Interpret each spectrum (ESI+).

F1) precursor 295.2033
strong (>30%): 90.977 98.984 [H4O4P+] 99.044 127.015 [C2H8O4P+]
medium (5-30%): 81.070 [C6H9+] 83.086 [C6H11+] 95.086 [C7H11+] 97.065 [C6H9O+] 97.101 [C7H13+] 107.086 [C8H11+] 109.101 [C8H13+] 121.101 [C9H13+] 123.081 [C8H11O+] 123.117 [C9H15+] 158.965 219.057 277.217 277.253
Annotation: Tentative composition C14H32O4P+. Class: Organic phosphoric acids and derivatives. Retention time: 646 s.
Candidates for C14H31O4P [M+H]+, with the chance of each: 5% dodecan-2-yl ethyl hydrogen phosphate, CCCCCCCCCCC(C)OP(=O)(O)OCC; 4% dodecyl ethyl hydrogen phosphate, CCCCCCCCCCCCOP(=O)(O)OCC; 4% diheptyl hydrogen phosphate, CCCCCCCOP(=O)(O)OCCCCCCC; 87% not listed

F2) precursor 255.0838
strong (>30%): 213.037 [C13H9OS+ (C3H6 lost)] 255.084 [C16H15OS+ precursor]
medium (5-30%): 167.086 [C13H11+ (C3H4OS lost)] 181.101 [C14H13+ (C2H2OS lost)] 209.132 222.104 237.128 240.114
weak (<5%): 95.086 109.101 179.085 [C14H11+ (C2H4OS lost)] 194.109
Annotation: Tentatively 2-Isopropylthioxanthone, CC(C)c1ccc2sc3ccccc3c(=O)c2c1 (C16H14OS, [M+H]+). Retention time: 651 s.
Candidates for C16H14OS [M+H]+, with the chance of each: 69% 2-Isopropylthioxanthone, CC(C)c1ccc2sc3ccccc3c(=O)c2c1; 31% not listed

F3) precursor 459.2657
strong (>30%): 291.078 [C15H16O4P+] 347.141 [C19H24O4P+] 403.204 [C23H32O4P+ (C4H8 lost)]
medium (5-30%): 459.261 [C27H40O4P+ precursor]
weak (<5%): 123.042 263.047
Annotation: Tentative composition C27H40O4P+. Retention time: 651 s.

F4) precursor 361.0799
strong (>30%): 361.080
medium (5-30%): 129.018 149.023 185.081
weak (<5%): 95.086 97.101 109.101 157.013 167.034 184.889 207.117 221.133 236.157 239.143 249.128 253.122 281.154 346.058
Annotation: Small ions: 109.101 C8H13+, 97.101 C7H13+, 95.086 C7H11+. Candidate ion formulas, none certain: C13H18N2O8P+ 0.44; C14H18ClN2O7+ 0.09. Retention time: 649 s.

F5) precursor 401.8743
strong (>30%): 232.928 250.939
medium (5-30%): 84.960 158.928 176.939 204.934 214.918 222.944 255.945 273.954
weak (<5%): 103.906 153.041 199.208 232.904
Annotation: Likely inorganic or metal-containing ion. Retention time: 791 s.

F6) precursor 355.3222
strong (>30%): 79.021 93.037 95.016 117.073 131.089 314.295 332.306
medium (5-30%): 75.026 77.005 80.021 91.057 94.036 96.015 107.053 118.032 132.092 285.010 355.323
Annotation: Not annotated. Retention time: 693 s.

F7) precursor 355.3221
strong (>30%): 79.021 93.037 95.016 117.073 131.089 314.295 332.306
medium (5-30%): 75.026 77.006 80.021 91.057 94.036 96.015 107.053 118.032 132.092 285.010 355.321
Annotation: Unassigned. Retention time: 720 s.

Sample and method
MS platform: Q Exactive
Method: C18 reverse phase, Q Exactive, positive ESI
Run type: blank
Dataset: Lab ETNP 2017 and 2018
